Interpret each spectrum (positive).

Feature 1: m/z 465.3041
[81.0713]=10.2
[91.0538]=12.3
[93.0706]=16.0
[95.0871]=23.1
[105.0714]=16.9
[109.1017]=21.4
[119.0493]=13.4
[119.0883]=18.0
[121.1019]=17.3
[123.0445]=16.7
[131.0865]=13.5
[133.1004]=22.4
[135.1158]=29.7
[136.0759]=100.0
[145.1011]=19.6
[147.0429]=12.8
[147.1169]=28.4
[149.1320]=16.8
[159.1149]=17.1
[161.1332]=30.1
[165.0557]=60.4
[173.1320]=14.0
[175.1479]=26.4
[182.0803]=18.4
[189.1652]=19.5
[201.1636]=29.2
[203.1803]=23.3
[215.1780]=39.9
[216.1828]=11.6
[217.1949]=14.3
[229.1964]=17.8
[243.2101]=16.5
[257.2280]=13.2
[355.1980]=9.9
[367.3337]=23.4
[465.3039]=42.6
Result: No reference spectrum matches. No formula scored well. Small ions: 161.1332 C12H17+, 147.1169 C11H15+, 136.0759 C8H10NO+, 123.0445 C7H7O2+, 121.1019 C9H13+, 109.1017 C8H13+, 93.0706 C7H9+. Commonly read as 136.0759 (tyrosine immonium), though other structures fit. Observed at 422 s.

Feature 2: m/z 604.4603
[93.0710]=4.2 [C7H9+]
[95.0866]=4.9 [C7H11+]
[109.1027]=3.0
[119.0859]=8.6 [C9H11+]
[121.1018]=5.8 [C9H13+]
[123.1159]=3.7
[124.0071]=8.6 [C2H6NO3S+]
[133.1010]=4.4 [C10H13+]
[159.1200]=3.0
[175.1467]=4.1
[197.1351]=3.1
[239.1992]=33.1
[240.2062]=3.6
[253.2186]=3.4
[256.2271]=9.7 [C15H30NO2+]
[266.2821]=9.6
[303.2347]=3.6
[334.2409]=10.3
[348.2568]=100.0 [C18H38NO3S+]
[349.2589]=19.2
[350.2504]=6.9
[366.2667]=17.5
[367.2700]=4.0
[390.2709]=3.4
[586.4503]=38.0 [C33H64NO5S+ (H2O lost)]
[587.4528]=19.8
Result: [M+H]+ of C33H65NO6S; a weak lead is CCCCCC=CCCCCCCC(O)C(=O)NC(CS(=O)(=O)O)C(O)CCCCCCCCCCCCCCC or something close to it. Likely class: Fatty Acyls. Confidence 0.52. Observed at 456 s.

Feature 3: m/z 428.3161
[103.0542]=4.3 [C8H7+]
[120.0814]=100.0 [C8H10N+]
[121.0850]=12.2
[131.0498]=3.6
[166.0864]=46.3 [C9H12NO2+]
[167.0900]=5.1
Result: Tentatively the lipid FA 18:2 amide of phenylalanine (C27H41NO3, [M+H]+). Confidence 0.68. Observed at 485 s.

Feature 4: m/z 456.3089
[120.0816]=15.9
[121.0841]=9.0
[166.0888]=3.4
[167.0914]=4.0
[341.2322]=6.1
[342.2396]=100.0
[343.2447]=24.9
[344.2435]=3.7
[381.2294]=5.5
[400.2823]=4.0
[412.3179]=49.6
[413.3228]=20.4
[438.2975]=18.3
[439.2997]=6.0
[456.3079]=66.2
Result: Ion formula C26H43NNaO4+; adduct and structure open. This ion alone may not settle the call. Observed at 486 s.

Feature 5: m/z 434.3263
[134.0970]=1.3 [C9H12N+]
[148.1118]=7.8 [C10H14N+]
[149.1154]=1.9
[150.1303]=1.6
[162.1292]=2.6 [C11H16N+]
[163.1372]=1.3
[164.1431]=1.6 [C11H18N+]
[176.1439]=10.1 [C12H18N+]
[177.1452]=1.4
[206.1884]=1.3
[222.1448]=2.1
[248.1650]=3.4 [C15H22NO2+]
[249.1636]=1.4
[250.1808]=1.6 [C15H24NO2+]
[251.1861]=1.9
[260.2402]=1.5
[264.1973]=7.5 [C16H26NO2+]
[265.2010]=3.6
[276.1970]=1.7 [C17H26NO2+]
[277.2154]=1.4
[290.2112]=10.8
[291.2148]=3.0
[302.2487]=1.4 [C20H32NO+]
[319.2524]=11.0 [C20H33NO2+•]
[320.2590]=8.9 [C20H34NO2+]
[321.2659]=2.6
[332.2573]=2.2
[334.2745]=1.4 [C21H36NO2+]
[348.2909]=1.8 [C22H38NO2+ (C4H6O2 lost)]
[375.2263]=3.4
[388.3216]=7.2 [C25H42NO2+ (CH2O2 lost)]
[389.3252]=3.9
[392.2824]=2.2
[416.3131]=10.7
[417.3222]=3.5
[434.3264]=100.0 [precursor]
Result: Ion formula C26H44NO4+; adduct and structure open. This scan alone may not settle the call. Confidence 0.91. Observed at 489 s.

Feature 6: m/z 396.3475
[86.0976]=98.2 [C5H12N+]
[87.1001]=5.8
[95.0864]=5.4 [C7H11+]
[109.1009]=4.0
[116.9718]=3.1
[121.1009]=10.6 [C9H13+]
[132.1023]=100.0 [C6H14NO2+]
[133.1066]=5.5
[135.1185]=5.6
[189.0047]=3.3
Result: Tentatively the lipid FA 18:1 amide of leucine (C24H45NO3, [M+H]+). This spectrum alone may not be enough to confirm it. Confidence 0.57. Observed at 508 s.

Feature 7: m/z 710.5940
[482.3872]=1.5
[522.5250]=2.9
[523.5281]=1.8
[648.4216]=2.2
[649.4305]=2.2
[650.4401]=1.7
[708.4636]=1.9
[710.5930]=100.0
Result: Tentative composition C42H80NO7+. Observed at 557 s.

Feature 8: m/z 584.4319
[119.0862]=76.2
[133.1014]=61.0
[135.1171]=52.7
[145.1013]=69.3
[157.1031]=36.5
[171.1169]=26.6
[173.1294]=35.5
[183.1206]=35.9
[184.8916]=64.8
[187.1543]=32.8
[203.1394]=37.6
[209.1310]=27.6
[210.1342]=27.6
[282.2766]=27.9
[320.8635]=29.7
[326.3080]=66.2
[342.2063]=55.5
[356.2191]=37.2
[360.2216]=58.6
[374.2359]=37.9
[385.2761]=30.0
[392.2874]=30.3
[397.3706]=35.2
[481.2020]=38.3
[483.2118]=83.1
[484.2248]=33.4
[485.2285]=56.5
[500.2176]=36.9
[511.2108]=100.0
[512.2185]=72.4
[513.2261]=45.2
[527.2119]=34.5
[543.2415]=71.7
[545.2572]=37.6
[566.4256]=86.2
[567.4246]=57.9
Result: Tentative composition C36H58NO5+. Much of the strong signal is not assigned to this ion. Observed at 565 s.

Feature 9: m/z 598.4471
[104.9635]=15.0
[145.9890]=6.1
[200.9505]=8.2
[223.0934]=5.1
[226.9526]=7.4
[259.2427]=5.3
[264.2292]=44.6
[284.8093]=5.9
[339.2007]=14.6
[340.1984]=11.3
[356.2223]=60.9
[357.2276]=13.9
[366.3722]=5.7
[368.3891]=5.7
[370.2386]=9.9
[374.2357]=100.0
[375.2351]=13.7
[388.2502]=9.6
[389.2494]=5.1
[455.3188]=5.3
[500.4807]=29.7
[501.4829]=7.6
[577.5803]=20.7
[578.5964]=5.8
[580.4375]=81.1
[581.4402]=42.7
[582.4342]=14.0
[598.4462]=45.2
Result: Tentative composition C32H65NNaO5S+. Observed at 588 s.

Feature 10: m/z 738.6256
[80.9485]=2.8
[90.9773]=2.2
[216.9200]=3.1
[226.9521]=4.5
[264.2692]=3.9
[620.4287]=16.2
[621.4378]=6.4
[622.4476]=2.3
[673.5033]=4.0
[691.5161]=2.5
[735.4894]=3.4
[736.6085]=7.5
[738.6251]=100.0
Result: Tentative composition C44H84NO7+. This scan alone may not settle the call. Observed at 621 s.

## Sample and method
Sample origin: Kyphosus hawaiiensis
Acquired on: maXis
Preparation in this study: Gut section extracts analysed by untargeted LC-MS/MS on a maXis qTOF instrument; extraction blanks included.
Material: gut (foregut or midgut)
Treatment: Sargassum diet
Setting: farmed
Project: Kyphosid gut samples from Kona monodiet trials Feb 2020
